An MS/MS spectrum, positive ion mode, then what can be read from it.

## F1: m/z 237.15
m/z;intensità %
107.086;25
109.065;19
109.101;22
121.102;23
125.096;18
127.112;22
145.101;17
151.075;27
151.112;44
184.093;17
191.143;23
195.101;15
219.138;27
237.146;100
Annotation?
Small ions: 151.112 C10H15O+, 145.101 C11H13+, 127.112 C8H15O+, 125.096 C8H13O+, 109.101 C8H13+, 109.065 C7H9O+, 107.086 C8H11+. No confident formula. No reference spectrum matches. Retention time: 239 s.

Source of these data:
The study covers: Homo sapiens, Felis catus
MS platform: qExactive
Method: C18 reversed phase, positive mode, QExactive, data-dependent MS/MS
Extract: 70% methanol swab extract
Data set: Fermentation Festival Samples GNPS
